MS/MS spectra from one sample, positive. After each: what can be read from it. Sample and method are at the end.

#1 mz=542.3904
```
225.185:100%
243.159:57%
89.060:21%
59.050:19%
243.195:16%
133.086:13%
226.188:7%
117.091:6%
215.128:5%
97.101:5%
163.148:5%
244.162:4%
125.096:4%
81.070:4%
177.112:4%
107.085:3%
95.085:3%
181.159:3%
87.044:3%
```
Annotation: C26H56NO10+; most likely C26H52O10 as [M+NH4]+. No structure assigned. Estimated probability 0.86. Retention 4.9 min.
Peak formulas, by exact mass: 59.050 = C3H7O+ | 89.060 = C4H9O2+ | 97.101 = C7H13+ | 117.091 = C6H13O2+ | 125.096 = C8H13O+ | 163.148 = C12H19+ | 215.128 = C11H19O4+ | 225.185 = C14H25O2+ | 243.159 = C13H23O4+ | 243.195 = C14H27O3+

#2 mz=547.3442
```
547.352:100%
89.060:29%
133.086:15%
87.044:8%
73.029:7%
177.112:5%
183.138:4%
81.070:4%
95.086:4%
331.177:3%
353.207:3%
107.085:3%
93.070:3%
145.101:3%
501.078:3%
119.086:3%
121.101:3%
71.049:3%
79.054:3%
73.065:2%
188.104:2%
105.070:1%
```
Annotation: Low-mass fragments fit 145.101 C11H13+, 121.101 C9H13+, 119.086 C9H11+, 107.085 C8H11+, 95.086 C7H11+, 93.070 C7H9+, 89.060 C4H9O2+, 87.044 C4H7O2+, 81.070 C6H9+, 79.054 C6H7+, 73.065 C4H9O+, 73.029 C3H5O2+, 71.049 C4H7O+. Commonly read as 89.060 (polyethylene glycol unit), though other structures fit. Tentative formulas, best first: C28H51O10+ (88% of fragment height). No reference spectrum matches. Retention 4.9 min.

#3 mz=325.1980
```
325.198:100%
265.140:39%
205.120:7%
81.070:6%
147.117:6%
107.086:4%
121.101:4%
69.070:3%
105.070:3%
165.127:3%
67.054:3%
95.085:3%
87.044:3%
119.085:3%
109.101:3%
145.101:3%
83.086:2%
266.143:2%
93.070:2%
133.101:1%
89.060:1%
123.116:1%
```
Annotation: C16H30NaO5+; most likely C16H30O5 as [M+Na]+. No structure assigned. Estimated probability 0.78. Retention 4.9 min.
Peak formulas, by exact mass: 67.054 = C5H7+ | 69.070 = C5H9+ | 81.070 = C6H9+ | 83.086 = C6H11+ | 87.044 = C4H7O2+ | 93.070 = C7H9+ | 95.085 = C7H11+ | 105.070 = C8H9+ | 107.086 = C8H11+ | 109.101 = C8H13+ | 119.085 = C9H11+ | 121.101 = C9H13+ | 145.101 = C11H13+ | 147.117 = C11H15+ | 165.127 = C11H17O+ | 205.120 = C11H18NaO2+ | 265.140 = C13H22NaO4+ | 325.198 = precursor

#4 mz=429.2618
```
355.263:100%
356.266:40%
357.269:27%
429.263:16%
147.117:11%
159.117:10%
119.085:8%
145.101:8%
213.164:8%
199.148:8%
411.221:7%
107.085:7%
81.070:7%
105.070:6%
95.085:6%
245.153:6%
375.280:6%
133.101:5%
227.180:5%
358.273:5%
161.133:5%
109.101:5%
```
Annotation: Composition C26H37O5+; not identified further. A better scan would help confirm this. Estimated probability 0.92. Retention 4.9 min.
Peak formulas, by exact mass: 81.070 = C6H9+ | 95.085 = C7H11+ | 105.070 = C8H9+ | 107.085 = C8H11+ | 109.101 = C8H13+ | 119.085 = C9H11+ | 145.101 = C11H13+ | 147.117 = C11H15+ | 159.117 = C12H15+ | 161.133 = C12H17+ | 199.148 = C15H19+ | 213.164 = C16H21+ | 227.180 = C17H23+ | 245.153 = C16H21O2+ | 355.263 = C24H35O2+ | 429.263 = precursor

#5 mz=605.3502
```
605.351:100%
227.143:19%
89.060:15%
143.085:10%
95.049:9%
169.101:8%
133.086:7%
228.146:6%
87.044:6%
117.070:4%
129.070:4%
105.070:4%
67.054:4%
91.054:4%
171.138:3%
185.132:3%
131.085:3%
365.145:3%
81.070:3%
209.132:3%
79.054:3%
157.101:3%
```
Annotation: C28H54NaO12+; most likely C28H54O12 as [M+Na]+. No structure assigned. This ion alone may not settle the call. Estimated probability 0.84. Retention 4.9 min.
Peak formulas, by exact mass: 67.054 = C5H7+ | 79.054 = C6H7+ | 81.070 = C6H9+ | 87.044 = C4H7O2+ | 89.060 = C4H9O2+ | 91.054 = C7H7+ | 95.049 = C6H7O+ | 105.070 = C8H9+ | 117.070 = C9H9+ | 129.070 = C10H9+ | 131.085 = C10H11+ | 143.085 = C11H11+ | 157.101 = C12H13+ | 169.101 = C13H13+ | 171.138 = C10H19O2+ | 185.132 = C14H17+ | 209.132 = C16H17+ | 227.143 = C16H19O+ | 365.145 = C15H25O10+ | 605.351 = precursor

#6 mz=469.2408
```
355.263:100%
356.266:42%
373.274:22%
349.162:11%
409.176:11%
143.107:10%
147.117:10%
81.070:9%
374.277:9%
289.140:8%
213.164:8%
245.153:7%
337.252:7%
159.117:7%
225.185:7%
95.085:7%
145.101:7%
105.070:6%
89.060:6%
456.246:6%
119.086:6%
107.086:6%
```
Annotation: Best ion formula, uncertain: C22H38NaO9+. This ion alone may not settle the call. Some main peaks are unassigned, so the spectrum may be mixed. Retention 4.9 min.

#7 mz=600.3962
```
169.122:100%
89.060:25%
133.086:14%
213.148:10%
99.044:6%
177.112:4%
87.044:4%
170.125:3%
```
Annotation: C28H58NO12+; most likely C28H54O12 as [M+NH4]+. No structure assigned. Estimated probability 0.90. Retention 4.9 min.
Peak formulas, by exact mass: 89.060 = C4H9O2+ | 99.044 = C5H7O2+ | 169.122 = C10H17O2+ | 213.148 = C12H21O3+

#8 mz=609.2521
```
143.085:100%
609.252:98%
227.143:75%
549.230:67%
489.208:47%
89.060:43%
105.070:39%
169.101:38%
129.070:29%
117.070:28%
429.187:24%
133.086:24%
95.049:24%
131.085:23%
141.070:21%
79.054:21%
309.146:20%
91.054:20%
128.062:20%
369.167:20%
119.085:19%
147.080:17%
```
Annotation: C28H42NaO13+; most likely C28H42O13 as [M+Na]+. No structure assigned. Estimated probability 0.84. Retention 4.9 min.
Peak formulas, by exact mass: 79.054 = C6H7+ | 89.060 = C4H9O2+ | 91.054 = C7H7+ | 95.049 = C6H7O+ | 105.070 = C8H9+ | 117.070 = C9H9+ | 119.085 = C9H11+ | 128.062 = C10H8+• | 129.070 = C10H9+ | 131.085 = C10H11+ | 141.070 = C11H9+ | 143.085 = C11H11+ | 147.080 = C10H11O+ | 169.101 = C13H13+ | 227.143 = C16H19O+ | 309.146 = C18H22NaO3+ | 369.167 = C20H26NaO5+ | 429.187 = C22H30NaO7+ | 489.208 = C24H34NaO9+ | 549.230 = C26H38NaO11+ | 609.252 = precursor

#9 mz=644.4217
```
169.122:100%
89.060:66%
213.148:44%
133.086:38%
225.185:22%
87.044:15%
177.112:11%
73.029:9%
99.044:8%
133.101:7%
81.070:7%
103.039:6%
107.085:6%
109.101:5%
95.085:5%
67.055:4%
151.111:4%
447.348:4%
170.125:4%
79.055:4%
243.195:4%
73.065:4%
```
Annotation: C30H62NO13+; most likely C30H58O13 as [M+NH4]+. No structure assigned. Estimated probability 0.86. Retention 4.9 min.
Peak formulas, by exact mass: 67.055 = C5H7+ | 73.029 = C3H5O2+ | 81.070 = C6H9+ | 87.044 = C4H7O2+ | 89.060 = C4H9O2+ | 95.085 = C7H11+ | 99.044 = C5H7O2+ | 103.039 = C4H7O3+ | 107.085 = C8H11+ | 109.101 = C8H13+ | 151.111 = C10H15O+ | 169.122 = C10H17O2+ | 177.112 = C8H17O4+ | 213.148 = C12H21O3+ | 225.185 = C14H25O2+ | 447.348 = C28H47O4+

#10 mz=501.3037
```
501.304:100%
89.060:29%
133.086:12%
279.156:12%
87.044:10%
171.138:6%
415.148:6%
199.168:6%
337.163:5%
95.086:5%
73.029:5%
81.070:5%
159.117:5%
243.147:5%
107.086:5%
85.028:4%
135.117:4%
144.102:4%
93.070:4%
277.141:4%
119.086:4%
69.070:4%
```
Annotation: Low-mass fragments fit 171.138 C10H19O2+, 159.117 C12H15+, 144.102 C7H14NO2+, 135.117 C10H15+, 119.086 C9H11+, 107.086 C8H11+, 95.086 C7H11+, 93.070 C7H9+, 89.060 C4H9O2+, 87.044 C4H7O2+, 85.028 C4H5O2+, 81.070 C6H9+, 73.029 C3H5O2+, 69.070 C5H9+. Commonly read as 89.060 (polyethylene glycol unit), though other structures fit. No formula scored well. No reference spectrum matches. Retention 5.0 min.

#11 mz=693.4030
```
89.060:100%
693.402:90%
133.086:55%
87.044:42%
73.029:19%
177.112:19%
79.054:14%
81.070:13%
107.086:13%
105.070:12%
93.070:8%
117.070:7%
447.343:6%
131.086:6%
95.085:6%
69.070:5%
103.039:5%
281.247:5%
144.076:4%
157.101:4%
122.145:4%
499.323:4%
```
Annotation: Tentatively CCCCCCCCCC(=O)OCCOCCOCCOCCOCCOCCOCCOCCOCCOCCOCC(=O)O (C32H62O14, [M+Na]+). Estimated probability 0.54. Retention 5.0 min.
Possible structures for C32H62O14 [M+Na]+ (probability): 0.54 CCCCCCCCCC(=O)OCCOCCOCCOCCOCCOCCOCCOCCOCCOCCOCC(=O)O | 0.46 other
Peak formulas, by exact mass: 69.070 = C5H9+ | 73.029 = C3H5O2+ | 79.054 = C6H7+ | 81.070 = C6H9+ | 87.044 = C4H7O2+ | 89.060 = C4H9O2+ | 93.070 = C7H9+ | 95.085 = C7H11+ | 103.039 = C4H7O3+ | 105.070 = C8H9+ | 107.086 = C8H11+ | 117.070 = C9H9+ | 131.086 = C10H11+ | 157.101 = C12H13+ | 177.112 = C8H17O4+ | 281.247 = C18H33O2+ | 447.343 = C26H48NaO4+ | 499.323 = C25H48NaO8+ | 693.402 = precursor

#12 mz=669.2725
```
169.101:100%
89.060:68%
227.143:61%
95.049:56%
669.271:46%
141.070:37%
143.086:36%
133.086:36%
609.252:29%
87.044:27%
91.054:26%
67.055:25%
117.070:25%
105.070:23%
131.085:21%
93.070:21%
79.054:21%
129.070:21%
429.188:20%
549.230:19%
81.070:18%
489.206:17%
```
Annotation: Best ion formula, uncertain: C30H46NaO15+. This ion alone may not settle the call. Estimated probability 0.61. Retention 5.0 min.
Peak formulas, by exact mass: 67.055 = C5H7+ | 79.054 = C6H7+ | 81.070 = C6H9+ | 87.044 = C4H7O2+ | 89.060 = C4H9O2+ | 91.054 = C7H7+ | 93.070 = C7H9+ | 95.049 = C6H7O+ | 105.070 = C8H9+ | 117.070 = C9H9+ | 129.070 = C10H9+ | 131.085 = C10H11+ | 141.070 = C11H9+ | 143.086 = C11H11+ | 169.101 = C13H13+ | 227.143 = C16H19O+ | 429.188 = C22H30NaO7+ | 609.252 = C28H42NaO13+ | 669.271 = precursor

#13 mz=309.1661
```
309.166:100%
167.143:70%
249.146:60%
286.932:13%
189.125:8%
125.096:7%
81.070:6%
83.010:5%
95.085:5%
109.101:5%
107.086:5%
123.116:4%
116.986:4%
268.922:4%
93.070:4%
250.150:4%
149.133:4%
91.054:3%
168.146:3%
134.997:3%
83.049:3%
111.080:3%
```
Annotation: Best ion formula, uncertain: C15H26NaO5+. A better scan would help confirm this. Estimated probability 0.70. Retention 5.0 min.
Peak formulas, by exact mass: 81.070 = C6H9+ | 83.010 = C2H4NaO2+ | 83.049 = C5H7O+ | 91.054 = C7H7+ | 93.070 = C7H9+ | 95.085 = C7H11+ | 107.086 = C8H11+ | 109.101 = C8H13+ | 111.080 = C7H11O+ | 123.116 = C9H15+ | 125.096 = C8H13O+ | 149.133 = C11H17+ | 167.143 = C11H19O+ | 189.125 = C11H18NaO+ | 249.146 = C13H22NaO3+ | 309.166 = precursor

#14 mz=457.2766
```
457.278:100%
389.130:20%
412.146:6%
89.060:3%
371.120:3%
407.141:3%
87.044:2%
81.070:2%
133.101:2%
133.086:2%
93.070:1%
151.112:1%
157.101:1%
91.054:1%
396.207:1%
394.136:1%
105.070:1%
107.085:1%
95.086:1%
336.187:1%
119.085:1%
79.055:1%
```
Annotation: Low-mass fragments fit 157.101 C12H13+, 119.085 C9H11+, 107.085 C8H11+, 105.070 C8H9+, 95.086 C7H11+, 93.070 C7H9+, 91.054 C7H7+, 89.060 C4H9O2+, 87.044 C4H7O2+, 81.070 C6H9+, 79.055 C6H7+. Commonly read as 89.060 (polyethylene glycol unit), though other structures fit. No formula scored well. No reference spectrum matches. Retention 5.0 min.

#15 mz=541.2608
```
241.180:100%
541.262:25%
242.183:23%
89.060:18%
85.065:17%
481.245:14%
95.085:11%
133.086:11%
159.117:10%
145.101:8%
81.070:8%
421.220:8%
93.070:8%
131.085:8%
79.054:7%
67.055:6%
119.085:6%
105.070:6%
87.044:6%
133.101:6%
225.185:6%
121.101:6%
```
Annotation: Best ion formula, uncertain: C27H41O11+. A better scan would help confirm this. Estimated probability 0.72. Retention 5.0 min.
Peak formulas, by exact mass: 67.055 = C5H7+ | 79.054 = C6H7+ | 81.070 = C6H9+ | 85.065 = C5H9O+ | 87.044 = C4H7O2+ | 89.060 = C4H9O2+ | 93.070 = C7H9+ | 95.085 = C7H11+ | 105.070 = C8H9+ | 119.085 = C9H11+ | 121.101 = C9H13+ | 131.085 = C10H11+ | 145.101 = C11H13+ | 159.117 = C12H15+ | 225.185 = C14H25O2+ | 241.180 = C14H25O3+ | 421.220 = C23H33O7+ | 481.245 = C25H37O9+ | 541.262 = precursor

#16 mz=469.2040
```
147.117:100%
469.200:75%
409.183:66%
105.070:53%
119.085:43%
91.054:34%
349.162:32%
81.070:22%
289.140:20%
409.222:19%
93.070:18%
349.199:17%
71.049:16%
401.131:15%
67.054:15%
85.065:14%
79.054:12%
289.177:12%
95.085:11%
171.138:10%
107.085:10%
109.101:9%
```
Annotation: Neutral losses: C2H4O2 to 409.183, C6H12O6 to 289.140. Low-mass fragments fit 171.138 C10H19O2+, 147.117 C11H15+, 119.085 C9H11+, 109.101 C8H13+, 107.085 C8H11+, 105.070 C8H9+, 95.085 C7H11+, 93.070 C7H9+, 91.054 C7H7+, 85.065 C5H9O+, 81.070 C6H9+, 79.054 C6H7+, 71.049 C4H7O+, 67.054 C5H7+. Commonly read as 91.054 (benzyl or tropylium), though other structures fit. Tentative formulas, best first: C21H34NaO10+ (92% of fragment height). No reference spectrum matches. Retention 5.0 min.

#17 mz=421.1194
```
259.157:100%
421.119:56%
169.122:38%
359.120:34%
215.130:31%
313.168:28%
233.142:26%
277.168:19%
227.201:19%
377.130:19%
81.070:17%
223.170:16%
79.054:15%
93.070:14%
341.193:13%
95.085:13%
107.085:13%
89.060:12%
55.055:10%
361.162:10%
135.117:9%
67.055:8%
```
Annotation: Neutral losses: CO2 to 377.130. Low-mass fragments fit 135.117 C10H15+, 107.085 C8H11+, 95.085 C7H11+, 93.070 C7H9+, 89.060 C4H9O2+, 81.070 C6H9+, 79.054 C6H7+, 67.055 C5H7+, 55.055 C4H7+. No formula scored well. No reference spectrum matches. Retention 5.0 min.

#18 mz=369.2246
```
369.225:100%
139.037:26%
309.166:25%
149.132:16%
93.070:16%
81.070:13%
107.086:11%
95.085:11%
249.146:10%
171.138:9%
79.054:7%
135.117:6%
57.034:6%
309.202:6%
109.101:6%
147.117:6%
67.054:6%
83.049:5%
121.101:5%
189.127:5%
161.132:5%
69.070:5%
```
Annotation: Low-mass fragments fit 161.132 C12H17+, 149.132 C11H17+, 147.117 C11H15+, 135.117 C10H15+, 121.101 C9H13+, 109.101 C8H13+, 107.086 C8H11+, 95.085 C7H11+, 93.070 C7H9+, 83.049 C5H7O+, 81.070 C6H9+, 79.054 C6H7+, 69.070 C5H9+, 67.054 C5H7+, 57.034 C3H5O+. Tentative formulas, best first: C18H34NaO6+ (100% of fragment height). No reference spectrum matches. Retention 5.0 min.

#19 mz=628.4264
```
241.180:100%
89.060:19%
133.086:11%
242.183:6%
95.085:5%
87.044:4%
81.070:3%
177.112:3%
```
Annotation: C30H62NO12+; most likely C30H58O12 as [M+NH4]+. No structure assigned. Estimated probability 0.85. Retention 5.0 min.
Peak formulas, by exact mass: 89.060 = C4H9O2+ | 95.085 = C7H11+ | 241.180 = C14H25O3+

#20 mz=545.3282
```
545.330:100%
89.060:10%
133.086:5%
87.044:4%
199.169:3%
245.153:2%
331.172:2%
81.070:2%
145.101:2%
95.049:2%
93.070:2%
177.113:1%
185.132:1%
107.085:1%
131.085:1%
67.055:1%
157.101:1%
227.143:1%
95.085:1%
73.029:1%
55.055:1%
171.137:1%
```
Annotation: C26H50NaO10+; most likely C26H50O10 as [M+Na]+. No structure assigned. This ion alone may not settle the call. Estimated probability 0.88. Retention 5.0 min.
Peak formulas, by exact mass: 55.055 = C4H7+ | 67.055 = C5H7+ | 73.029 = C3H5O2+ | 81.070 = C6H9+ | 87.044 = C4H7O2+ | 89.060 = C4H9O2+ | 93.070 = C7H9+ | 95.049 = C6H7O+ | 95.085 = C7H11+ | 107.085 = C8H11+ | 131.085 = C10H11+ | 145.101 = C11H13+ | 157.101 = C12H13+ | 171.137 = C10H19O2+ | 177.113 = C8H17O4+ | 185.132 = C14H17+ | 199.169 = C12H23O2+ | 227.143 = C16H19O+ | 245.153 = C16H21O2+ | 331.172 = C14H28NaO7+ | 545.330 = precursor

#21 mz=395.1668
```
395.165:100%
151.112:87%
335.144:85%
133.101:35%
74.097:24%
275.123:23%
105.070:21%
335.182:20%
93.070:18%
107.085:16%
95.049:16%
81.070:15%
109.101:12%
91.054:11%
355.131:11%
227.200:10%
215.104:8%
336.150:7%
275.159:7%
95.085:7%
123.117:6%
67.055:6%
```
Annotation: Low-mass fragments fit 151.112 C10H15O+, 123.117 C9H15+, 109.101 C8H13+, 107.085 C8H11+, 105.070 C8H9+, 95.085 C7H11+, 95.049 C6H7O+, 93.070 C7H9+, 91.054 C7H7+, 81.070 C6H9+, 74.097 C4H12N+, 67.055 C5H7+. Tentative formulas, best first: C15H27N2O10+ (90% of fragment height). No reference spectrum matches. Retention 5.0 min.

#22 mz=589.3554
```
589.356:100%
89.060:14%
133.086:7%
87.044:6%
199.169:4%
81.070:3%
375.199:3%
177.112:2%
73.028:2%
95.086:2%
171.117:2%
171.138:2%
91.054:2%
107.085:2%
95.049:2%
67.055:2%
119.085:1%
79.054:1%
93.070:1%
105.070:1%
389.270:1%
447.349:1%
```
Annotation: Low-mass fragments fit 171.138 C10H19O2+, 171.117 C13H15+, 119.085 C9H11+, 107.085 C8H11+, 105.070 C8H9+, 95.086 C7H11+, 93.070 C7H9+, 91.054 C7H7+, 89.060 C4H9O2+, 87.044 C4H7O2+, 81.070 C6H9+, 79.054 C6H7+, 73.028 C3H5O2+, 67.055 C5H7+. Commonly read as 89.060 (polyethylene glycol unit), though other structures fit. Tentative formulas, best first: C30H53O11+ (97% of fragment height). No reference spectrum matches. Retention 5.0 min.

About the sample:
Species: Homo sapiens
Instrument: Q Exactive
Study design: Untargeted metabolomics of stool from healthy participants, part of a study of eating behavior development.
Extract: ethanol-water (9:1)
Method: C18 RP-UHPLC, Q Exactive, positive mode
Material: stool
Clinical group: healthy
Study: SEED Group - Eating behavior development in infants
